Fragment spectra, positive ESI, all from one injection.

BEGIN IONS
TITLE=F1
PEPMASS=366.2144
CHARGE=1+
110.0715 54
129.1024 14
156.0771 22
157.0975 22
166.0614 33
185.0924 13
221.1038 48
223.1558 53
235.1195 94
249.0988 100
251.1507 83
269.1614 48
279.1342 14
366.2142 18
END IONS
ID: Tentatively CCC(C)C(NC(=O)C(Cc1cnc[nH]1)NC(=O)C1CCCN1)C(=O)O or a related isomer (C17H27N5O4, [M+H]+). Confidence 0.51. tR 0.6 min.
Possible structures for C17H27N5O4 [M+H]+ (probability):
  CC(C)CC(NC(=O)C(Cc1cnc[nH]1)NC(=O)C1CCCN1)C(=O)O (0.11)
  CCC(C)C(NC(=O)C(Cc1cnc[nH]1)NC(=O)C1CCCN1)C(=O)O (0.06)
  none of these (0.83)
Annotated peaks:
  110.0715 C5H8N3+
  156.0771 C6H10N3O2+
  157.0975 C7H13N2O2+
  166.0614 C7H8N3O2+
  185.0924 C8H13N2O3+
  221.1038 C10H13N4O2+
  223.1558 C11H19N4O+
  235.1195 C11H15N4O2+
  249.0988 C11H13N4O3+
  251.1507 C12H19N4O2+
  269.1614 C12H21N4O3+
  279.1342 C14H19N2O4+
  366.2142 C17H28N5O4+ (precursor)

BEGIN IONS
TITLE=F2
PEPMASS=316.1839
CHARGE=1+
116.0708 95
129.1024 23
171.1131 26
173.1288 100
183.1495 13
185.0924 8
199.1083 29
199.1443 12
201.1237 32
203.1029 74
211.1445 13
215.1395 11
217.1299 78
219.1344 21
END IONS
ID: Low-mass fragments fit 173.1288 C8H17N2O2+, 116.0708 C5H10NO2+. tR 0.6 min.

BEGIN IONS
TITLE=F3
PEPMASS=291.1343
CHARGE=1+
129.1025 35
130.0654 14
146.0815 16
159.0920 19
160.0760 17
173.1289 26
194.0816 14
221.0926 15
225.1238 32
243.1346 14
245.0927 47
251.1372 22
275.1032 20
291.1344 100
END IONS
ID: Ion C15H19N2O4+, likely [M+H]+ of C15H18N2O4; structure open. This scan alone may not settle the call. Confidence 0.82. tR 0.6 min.
Possible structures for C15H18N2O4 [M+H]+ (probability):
  2-(butanoylamino)-3-(5-hydroxy-1H-indol-3-yl)propanoic acid, CCCC(=O)NC(Cc1c[nH]c2ccc(O)cc12)C(=O)O (0.21)
  none of these (0.79)
Annotated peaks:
  130.0654 C9H8N+
  146.0815 C6H12NO3+
  159.0920 C10H11N2+
  160.0760 C10H10NO+
  194.0816 C10H12NO3+
  221.0926 C11H13N2O3+
  225.1238 C11H17N2O3+
  245.0927 C13H13N2O3+
  275.1032 C14H15N2O4+
  291.1344 C15H19N2O4+ (precursor)

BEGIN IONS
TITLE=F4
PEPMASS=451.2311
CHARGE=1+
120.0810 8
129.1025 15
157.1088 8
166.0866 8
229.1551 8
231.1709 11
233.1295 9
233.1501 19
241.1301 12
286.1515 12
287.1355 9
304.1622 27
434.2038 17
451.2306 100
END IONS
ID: Ion C20H31N6O6+, likely [M+H]+ of C20H30N6O6; structure open. This scan alone may not settle the call. Confidence 0.76. tR 0.6 min.
Possible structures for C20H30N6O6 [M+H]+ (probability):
  Arg-Glu-Phe, NC(N)=NCCCC(N)C(=O)NC(CCC(=O)O)C(=O)NC(Cc1ccccc1)C(=O)O (0.16)
  none of these (0.84)
Annotated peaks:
  157.1088 C6H13N4O+
  166.0866 C9H12NO2+
  229.1551 C11H21N2O3+
  231.1709 C11H23N2O3+
  233.1295 C13H17N2O2+
  233.1501 C10H21N2O4+
  241.1301 C10H17N4O3+
  286.1515 C11H20N5O4+
  287.1355 C11H19N4O5+
  304.1622 C11H22N5O5+
  434.2038 C20H28N5O6+
  451.2306 C20H31N6O6+ (precursor)

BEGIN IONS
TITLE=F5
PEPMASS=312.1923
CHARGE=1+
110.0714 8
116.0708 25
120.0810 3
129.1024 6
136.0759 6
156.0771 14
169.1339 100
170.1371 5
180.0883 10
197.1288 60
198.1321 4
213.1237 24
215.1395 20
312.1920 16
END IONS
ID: Tentatively Pro-Val-Pro, CC(C)C(NC(=O)C1CCCN1)C(=O)N1CCCC1C(=O)O or a related isomer (C15H25N3O4, [M+H]+). Confidence 0.52. tR 0.7 min.
Possible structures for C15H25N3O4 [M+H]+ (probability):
  Pro-Val-Pro, CC(C)C(NC(=O)C1CCCN1)C(=O)N1CCCC1C(=O)O (0.41)
  Val-pro-pro, CC(C)C(N)C(=O)N1CCCC1C(=O)N1CCCC1C(=O)O (0.11)
  none of these (0.48)
Annotated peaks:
  110.0714 C5H8N3+
  116.0708 C5H10NO2+
  156.0771 C6H10N3O2+
  169.1339 C9H17N2O+
  197.1288 C10H17N2O2+
  213.1237 C10H17N2O3+
  215.1395 C10H19N2O3+
  312.1920 C15H26N3O4+ (precursor)

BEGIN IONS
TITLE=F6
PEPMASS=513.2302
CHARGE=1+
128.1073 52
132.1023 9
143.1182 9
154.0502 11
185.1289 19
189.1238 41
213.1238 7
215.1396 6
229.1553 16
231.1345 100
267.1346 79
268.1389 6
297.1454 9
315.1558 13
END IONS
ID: Ion C20H37N2O13+, likely [M+H]+ of C20H36N2O13; structure open. Confidence 0.82. tR 0.8 min.
Annotated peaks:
  128.1073 C7H14NO+
  132.1023 C6H14NO2+
  143.1182 C7H15N2O+
  154.0502 C7H8NO3+
  185.1289 C9H17N2O2+
  189.1238 C8H17N2O3+
  213.1238 C10H17N2O3+
  215.1396 C10H19N2O3+
  229.1553 C11H21N2O3+
  231.1345 C10H19N2O4+
  267.1346 C13H19N2O4+
  315.1558 C14H23N2O6+

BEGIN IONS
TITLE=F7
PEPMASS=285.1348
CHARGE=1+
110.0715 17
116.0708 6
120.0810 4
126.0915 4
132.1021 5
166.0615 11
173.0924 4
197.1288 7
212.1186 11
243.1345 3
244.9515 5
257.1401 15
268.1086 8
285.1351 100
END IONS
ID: Tentatively CYCLO(-HIS-PHE), O=C1NC(Cc2cnc[nH]2)C(=O)NC1Cc1ccccc1 or a related isomer (C15H16N4O2, [M+H]+). Confidence 0.61. tR 0.8 min.
Possible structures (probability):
  CYCLO(-HIS-PHE), O=C1NC(Cc2cnc[nH]2)C(=O)NC1Cc1ccccc1 as [M+H]+ (0.61)
  Phe-his, NC(Cc1ccccc1)C(=O)NC(Cc1cnc[nH]1)C(=O)O as [M+H-H2O]+ (0.07)
  none of these (0.32)
Annotated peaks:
  110.0715 C5H8N3+
  116.0708 C5H10NO2+
  126.0915 C7H12NO+
  166.0615 C7H8N3O2+
  212.1186 C13H14N3+
  257.1401 C14H17N4O+
  268.1086 C15H14N3O2+
  285.1351 C15H17N4O2+ (precursor)

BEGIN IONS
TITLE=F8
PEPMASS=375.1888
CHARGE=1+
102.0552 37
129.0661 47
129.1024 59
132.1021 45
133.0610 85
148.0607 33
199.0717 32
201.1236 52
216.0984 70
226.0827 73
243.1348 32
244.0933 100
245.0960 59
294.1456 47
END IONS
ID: Tentatively Glu-Asn-Ile, CCC(C)C(NC(=O)C(CC(N)=O)NC(=O)C(N)CCC(=O)O)C(=O)O or a related isomer (C15H26N4O7, [M+H]+). Confidence 0.51. tR 0.8 min.
Annotated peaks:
  102.0552 C4H8NO2+
  129.0661 C5H9N2O2+
  132.1021 C6H14NO2+
  133.0610 C4H9N2O3+
  148.0607 C5H10NO4+
  199.0717 C8H11N2O4+
  201.1236 C9H17N2O3+
  216.0984 C8H14N3O4+
  226.0827 C9H12N3O4+
  243.1348 C11H19N2O4+
  244.0933 C9H14N3O5+
  294.1456 C14H20N3O4+

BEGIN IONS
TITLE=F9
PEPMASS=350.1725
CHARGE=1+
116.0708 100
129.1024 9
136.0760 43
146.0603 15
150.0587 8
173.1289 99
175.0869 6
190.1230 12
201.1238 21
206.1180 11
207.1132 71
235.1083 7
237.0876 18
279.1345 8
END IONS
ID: Ion C14H28N3O5S+, likely [M+H]+ of C14H27N3O5S; structure open. Confidence 0.84. tR 0.8 min.
Possible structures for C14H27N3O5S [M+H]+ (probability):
  Thr-Val-Met, CSCCC(NC(=O)C(NC(=O)C(N)C(C)O)C(C)C)C(=O)O (0.15)
  none of these (0.85)
Annotated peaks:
  116.0708 C5H10NO2+
  146.0603 C9H8NO+
  150.0587 C5H12NO2S+
  173.1289 C8H17N2O2+
  175.0869 C10H11N2O+
  190.1230 C12H16NO+
  201.1238 C9H17N2O3+
  206.1180 C12H16NO2+
  207.1132 C11H15N2O2+
  235.1083 C12H15N2O3+

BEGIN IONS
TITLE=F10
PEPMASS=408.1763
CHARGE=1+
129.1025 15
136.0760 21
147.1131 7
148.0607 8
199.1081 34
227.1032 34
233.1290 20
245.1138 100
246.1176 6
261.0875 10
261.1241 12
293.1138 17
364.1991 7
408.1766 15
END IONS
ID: Tentatively Pro-Glu-Tyr, O=C(O)CCC(NC(=O)C1CCCN1)C(=O)NC(Cc1ccc(O)cc1)C(=O)O or a related isomer (C19H25N3O7, [M+H]+). Confidence 0.52. tR 0.9 min.
Possible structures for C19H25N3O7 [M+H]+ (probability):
  Pro-Glu-Tyr, O=C(O)CCC(NC(=O)C1CCCN1)C(=O)NC(Cc1ccc(O)cc1)C(=O)O (0.30)
  none of these (0.70)
Annotated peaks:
  147.1131 C6H15N2O2+
  148.0607 C5H10NO4+
  199.1081 C9H15N2O3+
  227.1032 C10H15N2O4+
  233.1290 C13H17N2O2+
  245.1138 C10H17N2O5+
  261.0875 C13H13N2O4+
  261.1241 C14H17N2O3+
  293.1138 C14H17N2O5+
  408.1766 C19H26N3O7+ (precursor)

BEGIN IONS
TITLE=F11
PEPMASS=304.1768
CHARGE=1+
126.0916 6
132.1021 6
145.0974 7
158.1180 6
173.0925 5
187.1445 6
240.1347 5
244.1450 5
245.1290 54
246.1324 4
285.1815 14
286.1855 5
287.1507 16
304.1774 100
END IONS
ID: Tentatively N=C(N)NCCCC1NC(=O)C(Cc2ccccc2)NC1=O or a related isomer (C15H21N5O2, [M+H]+). Confidence 0.59. tR 1.0 min.
Possible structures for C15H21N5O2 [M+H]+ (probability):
  N=C(N)NCCCC1NC(=O)C(Cc2ccccc2)NC1=O (0.59)
  none of these (0.41)
Annotated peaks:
  126.0916 C7H12NO+
  132.1021 C6H14NO2+
  145.0974 C6H13N2O2+
  158.1180 C8H16NO2+
  187.1445 C9H19N2O2+
  244.1450 C14H18N3O+
  245.1290 C14H17N2O2+
  287.1507 C15H19N4O2+
  304.1774 C15H22N5O2+ (precursor)

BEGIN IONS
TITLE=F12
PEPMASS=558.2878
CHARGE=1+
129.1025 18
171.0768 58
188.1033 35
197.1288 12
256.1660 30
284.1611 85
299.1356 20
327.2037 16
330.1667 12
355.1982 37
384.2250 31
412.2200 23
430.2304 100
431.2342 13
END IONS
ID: Ion C23H40N7O9+, likely [M+H]+ of C23H39N7O9; structure open. This scan alone may not settle the call. Confidence 0.81. tR 1.0 min.
Annotated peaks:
  171.0768 C7H11N2O3+
  188.1033 C7H14N3O3+
  197.1288 C10H17N2O2+
  256.1660 C12H22N3O3+
  299.1356 C12H19N4O5+
  327.2037 C15H27N4O4+
  330.1667 C14H24N3O6+
  355.1982 C16H27N4O5+
  384.2250 C17H30N5O5+
  412.2200 C18H30N5O6+
  430.2304 C18H32N5O7+

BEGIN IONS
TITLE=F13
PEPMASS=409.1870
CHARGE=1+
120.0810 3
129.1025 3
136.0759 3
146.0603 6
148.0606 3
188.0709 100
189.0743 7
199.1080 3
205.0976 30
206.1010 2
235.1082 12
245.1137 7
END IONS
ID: Ion C22H25N4O4+, likely [M+H]+ of C22H24N4O4; structure open. Class: Carboxylic acids and derivatives. Confidence 0.72. tR 1.0 min.
Possible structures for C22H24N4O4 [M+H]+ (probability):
  NCC(=O)NC(Cc1ccccc1)C(=O)NC(Cc1c[nH]c2ccccc12)C(=O)O (0.33)
  NC(Cc1ccccc1)C(=O)NCC(=O)NC(Cc1c[nH]c2ccccc12)C(=O)O (0.09)
  none of these (0.58)
Annotated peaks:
  146.0603 C9H8NO+
  188.0709 C11H10NO2+
  205.0976 C11H13N2O2+
  235.1082 C12H15N2O3+

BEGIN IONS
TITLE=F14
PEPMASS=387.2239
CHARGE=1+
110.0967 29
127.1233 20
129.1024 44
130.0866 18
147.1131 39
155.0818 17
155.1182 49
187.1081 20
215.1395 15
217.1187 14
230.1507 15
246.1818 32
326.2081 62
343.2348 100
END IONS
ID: Ion C17H31N4O6+, likely [M+H]+ of C17H30N4O6; structure open. Confidence 0.88. tR 1.0 min.
Annotated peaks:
  110.0967 C7H12N+
  127.1233 C7H15N2+
  130.0866 C6H12NO2+
  147.1131 C6H15N2O2+
  155.0818 C7H11N2O2+
  155.1182 C8H15N2O+
  187.1081 C8H15N2O3+
  215.1395 C10H19N2O3+
  217.1187 C9H17N2O4+
  230.1507 C10H20N3O3+
  246.1818 C11H24N3O3+
  326.2081 C16H28N3O4+
  343.2348 C16H31N4O4+

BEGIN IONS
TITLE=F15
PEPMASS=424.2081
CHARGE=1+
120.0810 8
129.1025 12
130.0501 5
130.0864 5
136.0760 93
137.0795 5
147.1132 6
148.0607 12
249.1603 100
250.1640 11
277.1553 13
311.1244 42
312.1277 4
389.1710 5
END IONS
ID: Tentatively Leu-Tyr-Glu, CC(C)CC(N)C(=O)NC(Cc1ccc(O)cc1)C(=O)NC(CCC(=O)O)C(=O)O or a related isomer (C20H29N3O7, [M+H]+). Confidence 0.52. tR 1.0 min.
Possible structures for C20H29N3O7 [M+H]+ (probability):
  Tyr-Leu-Glu, CC(C)CC(NC(=O)C(N)Cc1ccc(O)cc1)C(=O)NC(CCC(=O)O)C(=O)O (0.10)
  Leu-Tyr-Glu, CC(C)CC(N)C(=O)NC(Cc1ccc(O)cc1)C(=O)NC(CCC(=O)O)C(=O)O (0.04)
  none of these (0.86)
Annotated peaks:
  130.0501 C5H8NO3+
  130.0864 C6H12NO2+
  147.1132 C6H15N2O2+
  148.0607 C5H10NO4+
  249.1603 C14H21N2O2+
  277.1553 C15H21N2O3+
  311.1244 C14H19N2O6+
  389.1710 C20H25N2O6+

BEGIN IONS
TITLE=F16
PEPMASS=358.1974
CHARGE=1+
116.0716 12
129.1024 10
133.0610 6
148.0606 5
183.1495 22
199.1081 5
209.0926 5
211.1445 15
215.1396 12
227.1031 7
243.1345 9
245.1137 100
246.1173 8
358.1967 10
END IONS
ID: Tentatively Ile-Pro-Glu, CCC(C)C(N)C(=O)N1CCCC1C(=O)NC(CCC(=O)O)C(=O)O or a related isomer (C16H27N3O6, [M+H]+). Confidence 0.52. tR 1.0 min.
Possible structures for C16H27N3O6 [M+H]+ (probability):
  Ile-Pro-Glu, CCC(C)C(N)C(=O)N1CCCC1C(=O)NC(CCC(=O)O)C(=O)O (0.16)
  Leu-Pro-Glu, CC(C)CC(N)C(=O)N1CCCC1C(=O)NC(CCC(=O)O)C(=O)O (0.10)
  none of these (0.74)
Annotated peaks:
  116.0716 C5H10NO2+
  133.0610 C4H9N2O3+
  148.0606 C5H10NO4+
  183.1495 C10H19N2O+
  199.1081 C9H15N2O3+
  209.0926 C10H13N2O3+
  211.1445 C11H19N2O2+
  215.1396 C10H19N2O3+
  227.1031 C10H15N2O4+
  243.1345 C11H19N2O4+
  245.1137 C10H17N2O5+
  358.1967 C16H28N3O6+ (precursor)

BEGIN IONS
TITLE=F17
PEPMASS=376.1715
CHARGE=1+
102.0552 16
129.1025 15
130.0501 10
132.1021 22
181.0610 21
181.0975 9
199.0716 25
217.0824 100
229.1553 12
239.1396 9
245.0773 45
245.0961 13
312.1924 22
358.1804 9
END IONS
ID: Tentatively Asp-Glu-Ile, CCC(C)C(NC(=O)C(CCC(=O)O)NC(=O)C(N)CC(=O)O)C(=O)O or a related isomer (C15H25N3O8, [M+H]+). Confidence 0.50. tR 1.0 min.
Annotated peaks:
  102.0552 C4H8NO2+
  130.0501 C5H8NO3+
  132.1021 C6H14NO2+
  181.0610 C8H9N2O3+
  181.0975 C9H13N2O2+
  199.0716 C8H11N2O4+
  217.0824 C8H13N2O5+
  229.1553 C11H21N2O3+
  239.1396 C12H19N2O3+
  245.0773 C9H13N2O6+

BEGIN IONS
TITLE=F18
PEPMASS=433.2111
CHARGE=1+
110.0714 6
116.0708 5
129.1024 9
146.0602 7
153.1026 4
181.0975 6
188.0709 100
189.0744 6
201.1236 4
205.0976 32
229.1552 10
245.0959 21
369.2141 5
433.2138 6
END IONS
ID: Ion C18H33N4O6S+, likely [M+H]+ of C18H32N4O6S; structure open. This scan alone may not settle the call. Confidence 0.90. tR 1.0 min.
Annotated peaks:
  110.0714 C5H8N3+
  116.0708 C5H10NO2+
  146.0602 C9H8NO+
  153.1026 C8H13N2O+
  181.0975 C9H13N2O2+
  188.0709 C11H10NO2+
  201.1236 C9H17N2O3+
  205.0976 C11H13N2O2+
  229.1552 C11H21N2O3+
  245.0959 C10H17N2O3S+
  369.2141 C17H29N4O5+
  433.2138 C18H33N4O6S+ (precursor)

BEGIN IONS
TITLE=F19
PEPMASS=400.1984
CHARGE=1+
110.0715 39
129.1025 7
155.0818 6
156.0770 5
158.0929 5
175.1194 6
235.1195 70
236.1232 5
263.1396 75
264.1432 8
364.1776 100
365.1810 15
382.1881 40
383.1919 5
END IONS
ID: Tentatively NC(Cc1cnc[nH]1)C(=O)N1CCCC1C(=O)NC(Cc1ccccc1)C(=O)O or a related isomer (C20H25N5O4, [M+H]+). Confidence 0.63. tR 1.0 min.
Possible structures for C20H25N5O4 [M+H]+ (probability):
  NC(Cc1cnc[nH]1)C(=O)N1CCCC1C(=O)NC(Cc1ccccc1)C(=O)O (0.63)
  none of these (0.37)
Annotated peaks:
  110.0715 C5H8N3+
  155.0818 C7H11N2O2+
  156.0770 C6H10N3O2+
  158.0929 C6H12N3O2+
  175.1194 C6H15N4O2+
  235.1195 C11H15N4O2+
  263.1396 C14H19N2O3+
  364.1776 C20H22N5O2+
  382.1881 C20H24N5O3+

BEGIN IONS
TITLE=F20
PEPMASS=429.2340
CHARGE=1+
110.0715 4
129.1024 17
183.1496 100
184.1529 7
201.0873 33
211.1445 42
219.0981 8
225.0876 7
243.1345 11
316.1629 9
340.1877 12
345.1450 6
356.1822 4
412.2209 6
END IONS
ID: Ion C19H33N4O7+, likely [M+H]+ of C19H32N4O7; structure open. Confidence 0.73. tR 1.1 min.
Annotated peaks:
  110.0715 C5H8N3+
  183.1496 C10H19N2O+
  201.0873 C8H13N2O4+
  211.1445 C11H19N2O2+
  219.0981 C8H15N2O5+
  225.0876 C10H13N2O4+
  243.1345 C11H19N2O4+
  340.1877 C16H26N3O5+
  356.1822 C16H26N3O6+

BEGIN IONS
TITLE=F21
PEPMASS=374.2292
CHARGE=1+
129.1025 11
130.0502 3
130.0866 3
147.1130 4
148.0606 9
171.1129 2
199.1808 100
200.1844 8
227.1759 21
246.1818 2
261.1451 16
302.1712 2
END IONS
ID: Tentatively Leu-Ile-Glu, CCC(C)C(NC(=O)C(N)CC(C)C)C(=O)NC(CCC(=O)O)C(=O)O or a related isomer (C17H31N3O6, [M+H]+). Confidence 0.52. tR 1.1 min.
Possible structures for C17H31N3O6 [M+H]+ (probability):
  Leu-Leu-Glu, CC(C)CC(N)C(=O)NC(CC(C)C)C(=O)NC(CCC(=O)O)C(=O)O (0.15)
  Ile-Ile-Glu, CCC(C)C(N)C(=O)NC(C(=O)NC(CCC(=O)O)C(=O)O)C(C)CC (0.06)
  Ile-Leu-Glu, CCC(C)C(N)C(=O)NC(CC(C)C)C(=O)NC(CCC(=O)O)C(=O)O (0.04)
  Leu-Ile-Glu, CCC(C)C(NC(=O)C(N)CC(C)C)C(=O)NC(CCC(=O)O)C(=O)O (0.03)
  none of these (0.72)
Annotated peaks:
  148.0606 C5H10NO4+
  199.1808 C11H23N2O+
  227.1759 C12H23N2O2+
  261.1451 C11H21N2O5+

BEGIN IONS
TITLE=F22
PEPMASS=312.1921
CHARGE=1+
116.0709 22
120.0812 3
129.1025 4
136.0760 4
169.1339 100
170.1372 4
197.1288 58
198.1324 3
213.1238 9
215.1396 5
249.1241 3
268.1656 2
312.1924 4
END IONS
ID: Tentatively Pro-Val-Pro, CC(C)C(NC(=O)C1CCCN1)C(=O)N1CCCC1C(=O)O or a related isomer (C15H25N3O4, [M+H]+). Confidence 0.52. tR 1.1 min.
Possible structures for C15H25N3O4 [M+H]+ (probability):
  Pro-Val-Pro, CC(C)C(NC(=O)C1CCCN1)C(=O)N1CCCC1C(=O)O (0.42)
  Val-pro-pro, CC(C)C(N)C(=O)N1CCCC1C(=O)N1CCCC1C(=O)O (0.11)
  none of these (0.47)
Annotated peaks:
  116.0709 C5H10NO2+
  169.1339 C9H17N2O+
  197.1288 C10H17N2O2+
  213.1238 C10H17N2O3+
  215.1396 C10H19N2O3+
  312.1924 C15H26N3O4+ (precursor)

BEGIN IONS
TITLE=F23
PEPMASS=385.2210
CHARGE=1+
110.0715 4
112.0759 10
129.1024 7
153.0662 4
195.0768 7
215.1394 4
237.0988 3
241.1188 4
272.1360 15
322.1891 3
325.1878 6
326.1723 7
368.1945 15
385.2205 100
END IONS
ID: Neutral losses: NH3 to 368.1945. Low-mass fragments fit 153.0662 C7H9N2O2+, 112.0759 C6H10NO+, 110.0715 C5H8N3+. Possible markers: 110.0715 (histidine immonium). Formula candidates: C16H29N6O5+ (score 0.12, explains 96%). tR 1.2 min.

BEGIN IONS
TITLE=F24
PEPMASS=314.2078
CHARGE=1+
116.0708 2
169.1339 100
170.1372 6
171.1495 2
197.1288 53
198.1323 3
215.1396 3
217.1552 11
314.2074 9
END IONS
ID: [M+H]+ of C15H27N3O4; probably Pro-Val-Val, CC(C)C(NC(=O)C(NC(=O)C1CCCN1)C(C)C)C(=O)O or a near isomer. Confidence 0.79. tR 1.2 min.
Possible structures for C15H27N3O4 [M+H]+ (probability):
  Pro-Val-Val, CC(C)C(NC(=O)C(NC(=O)C1CCCN1)C(C)C)C(=O)O (0.79)
  none of these (0.21)
Annotated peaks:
  169.1339 C9H17N2O+
  197.1288 C10H17N2O2+
  217.1552 C10H21N2O3+
  314.2074 C15H28N3O4+ (precursor)

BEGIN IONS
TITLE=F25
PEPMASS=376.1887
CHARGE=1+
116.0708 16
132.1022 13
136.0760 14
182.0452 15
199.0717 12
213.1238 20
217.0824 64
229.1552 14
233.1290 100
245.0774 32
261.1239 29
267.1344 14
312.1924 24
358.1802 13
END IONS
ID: Ion formula probably C19H26N3O5+. This scan alone may not settle the call. Confidence 0.71. tR 1.2 min.
Annotated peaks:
  116.0708 C5H10NO2+
  132.1022 C6H14NO2+
  182.0452 C8H8NO4+
  199.0717 C8H11N2O4+
  213.1238 C10H17N2O3+
  217.0824 C8H13N2O5+
  229.1552 C11H21N2O3+
  233.1290 C13H17N2O2+
  261.1239 C14H17N2O3+
  267.1344 C13H19N2O4+

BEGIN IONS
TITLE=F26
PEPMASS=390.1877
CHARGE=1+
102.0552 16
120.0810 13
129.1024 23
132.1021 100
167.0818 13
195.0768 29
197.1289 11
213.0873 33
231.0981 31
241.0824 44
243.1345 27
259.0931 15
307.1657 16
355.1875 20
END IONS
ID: Tentatively Glu-Ile-Glu, CCC(C)C(NC(=O)C(N)CCC(=O)O)C(=O)NC(CCC(=O)O)C(=O)O or a related isomer (C16H27N3O8, [M+H]+). Confidence 0.50. tR 1.2 min.
Annotated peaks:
  102.0552 C4H8NO2+
  132.1021 C6H14NO2+
  167.0818 C8H11N2O2+
  195.0768 C9H11N2O3+
  197.1289 C10H17N2O2+
  213.0873 C9H13N2O4+
  231.0981 C9H15N2O5+
  241.0824 C10H13N2O5+
  243.1345 C11H19N2O4+
  259.0931 C10H15N2O6+

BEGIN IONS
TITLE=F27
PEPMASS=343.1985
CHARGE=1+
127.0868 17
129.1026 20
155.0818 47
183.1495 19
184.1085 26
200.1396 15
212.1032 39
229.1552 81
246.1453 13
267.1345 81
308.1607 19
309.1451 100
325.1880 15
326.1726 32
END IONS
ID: Ion C15H27N4O5+, likely [M+H]+ of C15H26N4O5; structure open. Confidence 0.96. tR 1.3 min.
Annotated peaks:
  127.0868 C6H11N2O+
  155.0818 C7H11N2O2+
  183.1495 C10H19N2O+
  184.1085 C8H14N3O2+
  200.1396 C9H18N3O2+
  212.1032 C9H14N3O3+
  229.1552 C11H21N2O3+
  246.1453 C10H20N3O4+
  267.1345 C13H19N2O4+
  308.1607 C15H22N3O4+
  325.1880 C15H25N4O4+
  326.1726 C15H24N3O5+

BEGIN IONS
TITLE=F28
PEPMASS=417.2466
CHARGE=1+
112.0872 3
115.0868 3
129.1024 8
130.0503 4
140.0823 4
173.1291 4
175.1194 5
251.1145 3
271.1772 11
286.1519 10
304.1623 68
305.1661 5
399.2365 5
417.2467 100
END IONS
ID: Ion formula probably C17H33N6O6+. Confidence 0.76. tR 1.3 min.
Annotated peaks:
  112.0872 C5H10N3+
  115.0868 C5H11N2O+
  130.0503 C5H8NO3+
  140.0823 C6H10N3O+
  173.1291 C8H17N2O2+
  175.1194 C6H15N4O2+
  271.1772 C12H23N4O3+
  286.1519 C11H20N5O4+
  304.1623 C11H22N5O5+
  399.2365 C17H31N6O5+
  417.2467 C17H33N6O6+ (precursor)

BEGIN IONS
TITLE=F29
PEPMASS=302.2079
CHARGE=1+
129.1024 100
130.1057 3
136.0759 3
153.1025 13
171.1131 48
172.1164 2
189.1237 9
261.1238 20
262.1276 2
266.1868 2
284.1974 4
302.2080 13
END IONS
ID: Ion C14H28N3O4+, likely [M+H]+ of C14H27N3O4; structure open. Confidence 0.97. tR 1.4 min.
Possible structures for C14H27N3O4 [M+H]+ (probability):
  CC(=O)NC(CCCCN)C(=O)NC(CC(C)C)C(=O)O (in silico) (0.08)
  CCC(C)C(NC(=O)C(CCCCN)NC(C)=O)C(=O)O (in silico) (0.03)
  none of these (0.89)
Annotated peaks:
  153.1025 C8H13N2O+
  171.1131 C8H15N2O2+
  189.1237 C8H17N2O3+
  302.2080 C14H28N3O4+ (precursor)

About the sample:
Organism: Chryseobacterium sp. YR221
Instrument: Q Exactive
Preparation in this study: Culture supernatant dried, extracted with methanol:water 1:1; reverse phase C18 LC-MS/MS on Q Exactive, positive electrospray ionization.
Sample: strain: Chryseobacterium sp. YR221; material: culture supernatant; method: C18 reverse phase, positive mode, Q Exactive; extract: methanol-water (1:1); medium: R2A
Dataset: Populus trees 153 microbial isolates
Keywords: Populus tree, Plant-microbiome
